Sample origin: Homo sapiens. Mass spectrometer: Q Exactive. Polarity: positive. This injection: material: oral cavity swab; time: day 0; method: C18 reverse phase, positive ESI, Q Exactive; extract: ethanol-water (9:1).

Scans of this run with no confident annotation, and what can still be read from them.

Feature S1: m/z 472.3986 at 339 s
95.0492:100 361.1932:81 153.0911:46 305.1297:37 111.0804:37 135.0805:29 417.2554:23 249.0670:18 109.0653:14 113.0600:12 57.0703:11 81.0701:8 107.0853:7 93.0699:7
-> Tentative composition C27H54NO5+.

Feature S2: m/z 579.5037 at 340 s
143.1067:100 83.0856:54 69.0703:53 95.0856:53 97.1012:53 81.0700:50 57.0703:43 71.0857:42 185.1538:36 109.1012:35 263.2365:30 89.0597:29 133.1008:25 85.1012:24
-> Low-mass fragments fit 97.1012 C7H13+, 95.0856 C7H11+, 83.0856 C6H11+, 81.0700 C6H9+, 69.0703 C5H9+.

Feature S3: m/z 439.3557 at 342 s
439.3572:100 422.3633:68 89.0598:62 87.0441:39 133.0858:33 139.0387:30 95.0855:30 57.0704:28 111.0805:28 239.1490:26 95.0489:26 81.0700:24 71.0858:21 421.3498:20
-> Composition C30H47O2+; not identified further. A better scan would help confirm this.

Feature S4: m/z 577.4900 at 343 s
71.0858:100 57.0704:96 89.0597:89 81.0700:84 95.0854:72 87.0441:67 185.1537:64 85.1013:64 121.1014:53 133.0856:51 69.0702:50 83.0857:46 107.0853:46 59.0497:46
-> Low-mass fragments fit 95.0854 C7H11+, 89.0597 C4H9O2+, 81.0700 C6H9+, 71.0858 C5H11+, 57.0704 C4H9+.

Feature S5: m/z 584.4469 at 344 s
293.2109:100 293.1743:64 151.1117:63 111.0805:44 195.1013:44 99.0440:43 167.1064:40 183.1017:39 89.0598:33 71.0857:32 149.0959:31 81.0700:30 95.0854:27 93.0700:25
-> Tentative composition C33H62NO7+.

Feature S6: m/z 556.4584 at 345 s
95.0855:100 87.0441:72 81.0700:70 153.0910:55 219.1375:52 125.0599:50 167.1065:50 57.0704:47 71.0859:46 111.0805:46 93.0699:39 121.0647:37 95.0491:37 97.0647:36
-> Likely formula C32H58O6 ([M+NH4]+, ion C32H62NO6+). A better scan would help confirm this.

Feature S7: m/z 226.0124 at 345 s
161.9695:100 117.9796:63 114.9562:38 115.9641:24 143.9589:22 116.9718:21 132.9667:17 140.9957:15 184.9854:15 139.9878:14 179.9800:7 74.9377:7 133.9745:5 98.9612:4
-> Likely inorganic or metal-containing ion.

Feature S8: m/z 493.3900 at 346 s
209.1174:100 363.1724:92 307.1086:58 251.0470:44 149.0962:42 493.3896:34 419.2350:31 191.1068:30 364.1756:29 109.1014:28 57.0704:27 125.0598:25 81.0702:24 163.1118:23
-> Low-mass fragments fit 109.1014 C8H13+, 81.0702 C6H9+, 57.0704 C4H9+.

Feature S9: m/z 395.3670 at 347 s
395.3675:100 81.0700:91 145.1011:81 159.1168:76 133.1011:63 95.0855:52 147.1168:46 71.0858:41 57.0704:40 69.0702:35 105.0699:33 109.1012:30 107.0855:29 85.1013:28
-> Likely formula C29H50O2 ([M+H-2H2O]+, ion C29H47+). Class: Steroids and steroid derivatives.

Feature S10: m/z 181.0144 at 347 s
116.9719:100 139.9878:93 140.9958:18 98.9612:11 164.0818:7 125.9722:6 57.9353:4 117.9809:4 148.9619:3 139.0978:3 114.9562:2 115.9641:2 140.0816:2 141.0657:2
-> Likely inorganic or metal-containing ion.

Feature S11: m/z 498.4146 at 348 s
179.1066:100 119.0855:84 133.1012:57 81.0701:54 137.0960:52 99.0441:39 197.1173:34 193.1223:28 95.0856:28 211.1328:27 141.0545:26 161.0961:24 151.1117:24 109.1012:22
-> Tentative composition C29H56NO5+. This ion alone may not settle the call.

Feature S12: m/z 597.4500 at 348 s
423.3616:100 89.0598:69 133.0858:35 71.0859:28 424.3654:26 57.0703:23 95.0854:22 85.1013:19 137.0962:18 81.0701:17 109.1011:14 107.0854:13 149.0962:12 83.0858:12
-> Low-mass fragments fit 95.0854 C7H11+, 89.0598 C4H9O2+, 85.1013 C6H13+, 71.0859 C5H11+, 57.0703 C4H9+.

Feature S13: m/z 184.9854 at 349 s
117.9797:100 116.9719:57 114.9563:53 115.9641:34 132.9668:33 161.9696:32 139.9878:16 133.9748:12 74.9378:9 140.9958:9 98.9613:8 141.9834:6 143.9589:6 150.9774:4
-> Likely inorganic or metal-containing ion.

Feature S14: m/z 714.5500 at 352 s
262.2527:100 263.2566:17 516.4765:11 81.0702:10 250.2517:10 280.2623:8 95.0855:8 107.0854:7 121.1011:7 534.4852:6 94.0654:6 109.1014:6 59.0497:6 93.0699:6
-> A weak lead: HexCer 34:2;O3, C40H75NO9, [M+H]+.

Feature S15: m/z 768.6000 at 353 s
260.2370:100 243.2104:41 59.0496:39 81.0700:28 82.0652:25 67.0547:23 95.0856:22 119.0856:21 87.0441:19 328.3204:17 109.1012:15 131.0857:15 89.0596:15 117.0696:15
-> A weak lead: HexCer 38:3;O3, C44H81NO9, [M+H]+.

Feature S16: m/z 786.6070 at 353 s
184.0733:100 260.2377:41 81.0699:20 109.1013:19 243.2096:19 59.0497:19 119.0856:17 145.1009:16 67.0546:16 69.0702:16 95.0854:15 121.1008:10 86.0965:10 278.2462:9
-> Low-mass fragments fit 145.1009 C11H13+, 119.0856 C9H11+, 109.1013 C8H13+, 81.0699 C6H9+, 59.0497 C3H7O+.

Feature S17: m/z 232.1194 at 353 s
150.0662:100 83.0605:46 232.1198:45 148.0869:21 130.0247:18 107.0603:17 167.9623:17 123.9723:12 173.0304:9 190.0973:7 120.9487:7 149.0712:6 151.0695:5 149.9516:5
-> Likely formula C11H13N5O ([M+H]+, ion C11H14N5O+).

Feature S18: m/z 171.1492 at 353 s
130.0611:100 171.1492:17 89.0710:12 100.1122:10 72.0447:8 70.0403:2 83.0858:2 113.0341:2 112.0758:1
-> Likely formula C9H18N2O ([M+H]+, ion C9H19N2O+). Some main peaks are unassigned, so the spectrum may be mixed.

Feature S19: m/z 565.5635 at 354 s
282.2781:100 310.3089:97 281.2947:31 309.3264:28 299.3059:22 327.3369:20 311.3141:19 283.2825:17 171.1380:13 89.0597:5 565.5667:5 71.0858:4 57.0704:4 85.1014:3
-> [M+H]+ of C36H72N2O2; probably N-[2-(hexadecanoylamino)ethyl]octadecanamide, CCCCCCCCCCCCCCCCCC(=O)NCCNC(=O)CCCCCCCCCCCCCCC or a near isomer. Class: Fatty Acyls.
Candidates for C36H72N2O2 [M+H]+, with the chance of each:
N-[2-(hexadecanoylamino)ethyl]octadecanamide, CCCCCCCCCCCCCCCCCC(=O)NCCNC(=O)CCCCCCCCCCCCCCC: 0.73
not listed: 0.27

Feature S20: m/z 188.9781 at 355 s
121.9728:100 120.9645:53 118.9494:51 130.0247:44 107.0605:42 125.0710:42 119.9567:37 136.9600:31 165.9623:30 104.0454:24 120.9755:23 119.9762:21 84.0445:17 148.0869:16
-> Likely inorganic or metal-containing ion. A better scan would help confirm this.

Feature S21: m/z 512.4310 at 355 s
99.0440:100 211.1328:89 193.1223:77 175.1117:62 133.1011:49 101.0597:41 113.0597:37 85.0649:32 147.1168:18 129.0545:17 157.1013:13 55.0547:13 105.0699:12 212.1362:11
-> Likely formula C30H54O5 ([M+NH4]+, ion C30H58NO5+).

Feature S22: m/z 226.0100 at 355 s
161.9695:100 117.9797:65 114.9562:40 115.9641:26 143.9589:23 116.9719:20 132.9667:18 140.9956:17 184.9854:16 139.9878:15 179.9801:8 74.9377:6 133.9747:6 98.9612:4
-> Likely inorganic or metal-containing ion.

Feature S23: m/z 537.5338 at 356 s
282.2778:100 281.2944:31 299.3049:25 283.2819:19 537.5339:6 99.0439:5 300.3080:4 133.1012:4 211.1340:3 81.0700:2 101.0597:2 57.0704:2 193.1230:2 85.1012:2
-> Tentatively N-[2-(hexadecanoylamino)ethyl]hexadecanamide, CCCCCCCCCCCCCCCC(=O)NCCNC(=O)CCCCCCCCCCCCCCC or a related isomer (C34H68N2O2, [M+H]+). Class: Fatty Acyls.
Candidates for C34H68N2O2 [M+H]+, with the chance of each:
N-[2-(hexadecanoylamino)ethyl]hexadecanamide, CCCCCCCCCCCCCCCC(=O)NCCNC(=O)CCCCCCCCCCCCCCC: 0.67
not listed: 0.33

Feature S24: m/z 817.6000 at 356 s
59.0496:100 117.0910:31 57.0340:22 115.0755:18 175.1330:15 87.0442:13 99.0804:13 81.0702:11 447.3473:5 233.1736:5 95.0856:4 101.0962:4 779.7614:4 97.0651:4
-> Low-mass fragments fit 87.0442 C4H7O2+, 81.0702 C6H9+, 59.0496 C3H7O+, 57.0340 C3H5O+.

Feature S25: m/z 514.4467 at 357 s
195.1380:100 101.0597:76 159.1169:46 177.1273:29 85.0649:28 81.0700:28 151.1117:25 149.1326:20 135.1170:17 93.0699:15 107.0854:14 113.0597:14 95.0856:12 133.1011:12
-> Ranked ion formulas (unconfirmed): C30H60NO5+ 0.77. Low-mass fragments fit 159.1169 C12H15+, 149.1326 C11H17+, 135.1170 C10H15+, 93.0699 C7H9+, 81.0700 C6H9+.

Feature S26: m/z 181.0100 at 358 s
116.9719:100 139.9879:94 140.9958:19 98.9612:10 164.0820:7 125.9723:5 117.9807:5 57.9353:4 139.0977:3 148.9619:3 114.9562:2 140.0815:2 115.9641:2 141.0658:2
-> Likely inorganic or metal-containing ion. A better scan would help confirm this.

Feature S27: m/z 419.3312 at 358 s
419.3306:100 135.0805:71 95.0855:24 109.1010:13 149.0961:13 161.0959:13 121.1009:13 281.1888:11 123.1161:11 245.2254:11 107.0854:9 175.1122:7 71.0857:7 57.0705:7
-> Tentative composition C30H43O+.

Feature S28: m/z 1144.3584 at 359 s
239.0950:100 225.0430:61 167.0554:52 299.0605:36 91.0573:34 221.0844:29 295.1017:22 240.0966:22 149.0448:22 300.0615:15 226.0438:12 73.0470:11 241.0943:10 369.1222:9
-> Likely siloxane background ion.

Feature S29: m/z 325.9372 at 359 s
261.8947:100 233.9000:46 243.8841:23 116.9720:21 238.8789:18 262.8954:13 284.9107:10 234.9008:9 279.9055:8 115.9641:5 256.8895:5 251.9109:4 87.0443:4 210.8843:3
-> Likely inorganic or metal-containing ion.
